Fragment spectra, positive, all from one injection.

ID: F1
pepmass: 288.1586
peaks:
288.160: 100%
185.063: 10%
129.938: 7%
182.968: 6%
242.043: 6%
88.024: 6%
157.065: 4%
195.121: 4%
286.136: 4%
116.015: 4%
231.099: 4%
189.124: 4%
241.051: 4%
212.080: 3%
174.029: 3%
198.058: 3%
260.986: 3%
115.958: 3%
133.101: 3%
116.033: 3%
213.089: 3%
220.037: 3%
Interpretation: Best ion formula, uncertain: C17H22NO3+. It comes off at 114 s.

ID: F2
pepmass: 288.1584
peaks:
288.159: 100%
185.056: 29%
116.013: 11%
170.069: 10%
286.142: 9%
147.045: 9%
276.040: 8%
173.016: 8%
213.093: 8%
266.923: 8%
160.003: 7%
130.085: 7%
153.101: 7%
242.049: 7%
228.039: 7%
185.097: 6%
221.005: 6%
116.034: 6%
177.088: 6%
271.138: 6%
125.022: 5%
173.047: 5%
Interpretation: Best ion formula, uncertain: C17H22NO3+. It comes off at 114 s.

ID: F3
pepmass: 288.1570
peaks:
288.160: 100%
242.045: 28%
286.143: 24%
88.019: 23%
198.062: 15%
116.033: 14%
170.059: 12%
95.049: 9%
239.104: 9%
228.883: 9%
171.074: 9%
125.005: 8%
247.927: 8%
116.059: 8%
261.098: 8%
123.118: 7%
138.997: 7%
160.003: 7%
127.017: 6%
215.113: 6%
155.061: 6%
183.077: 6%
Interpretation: Best ion formula, uncertain: C17H22NO3+. This scan alone may not settle the call. It comes off at 113 s.

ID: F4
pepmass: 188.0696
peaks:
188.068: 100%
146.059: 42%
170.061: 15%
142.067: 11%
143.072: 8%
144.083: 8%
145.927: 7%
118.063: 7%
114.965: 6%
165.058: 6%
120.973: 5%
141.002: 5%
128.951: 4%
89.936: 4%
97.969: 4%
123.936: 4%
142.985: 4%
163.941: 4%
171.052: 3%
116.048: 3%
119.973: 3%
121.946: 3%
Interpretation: Composition C11H10NO2+; not identified further. It comes off at 117 s.

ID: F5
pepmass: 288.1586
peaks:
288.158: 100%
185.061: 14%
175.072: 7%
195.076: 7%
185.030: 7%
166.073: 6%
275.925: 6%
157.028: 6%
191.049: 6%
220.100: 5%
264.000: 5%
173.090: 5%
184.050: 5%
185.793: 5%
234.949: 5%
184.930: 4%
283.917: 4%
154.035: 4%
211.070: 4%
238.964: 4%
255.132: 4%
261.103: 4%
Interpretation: Best ion formula, uncertain: C17H22NO3+. It comes off at 117 s.

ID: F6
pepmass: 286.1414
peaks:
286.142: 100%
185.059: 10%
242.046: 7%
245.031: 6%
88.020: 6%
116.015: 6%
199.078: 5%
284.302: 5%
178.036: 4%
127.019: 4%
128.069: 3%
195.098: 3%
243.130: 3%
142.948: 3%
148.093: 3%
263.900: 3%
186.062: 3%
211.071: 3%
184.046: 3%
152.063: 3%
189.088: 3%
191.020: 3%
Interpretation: Best ion formula, uncertain: C17H20NO3+. This scan alone may not settle the call. It comes off at 108 s.

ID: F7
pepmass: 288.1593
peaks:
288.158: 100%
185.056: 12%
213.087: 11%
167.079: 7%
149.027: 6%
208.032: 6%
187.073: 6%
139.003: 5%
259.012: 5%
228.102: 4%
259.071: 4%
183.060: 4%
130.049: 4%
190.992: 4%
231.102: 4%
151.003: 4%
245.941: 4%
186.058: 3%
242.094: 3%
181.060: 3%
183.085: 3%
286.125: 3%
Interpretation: Likely formula C17H21NO3 ([M+H]+, ion C17H22NO3+). It comes off at 116 s.

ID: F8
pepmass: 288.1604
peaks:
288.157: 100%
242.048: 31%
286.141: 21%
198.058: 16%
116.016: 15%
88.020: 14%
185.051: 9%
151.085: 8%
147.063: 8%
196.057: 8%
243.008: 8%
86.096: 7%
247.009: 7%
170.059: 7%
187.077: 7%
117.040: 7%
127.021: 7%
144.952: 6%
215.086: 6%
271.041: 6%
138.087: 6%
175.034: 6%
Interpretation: Best ion formula, uncertain: C17H22NO3+. This scan alone may not settle the call. It comes off at 111 s.

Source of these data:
Source: Homo sapiens
MS platform: maXis impact HD
Preparation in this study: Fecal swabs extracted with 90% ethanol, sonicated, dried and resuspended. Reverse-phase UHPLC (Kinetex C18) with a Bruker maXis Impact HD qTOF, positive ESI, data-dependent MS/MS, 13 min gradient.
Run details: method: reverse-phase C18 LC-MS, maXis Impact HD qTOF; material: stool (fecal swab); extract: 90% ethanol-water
Dataset: American Gut Phase 1 - Metabolomics
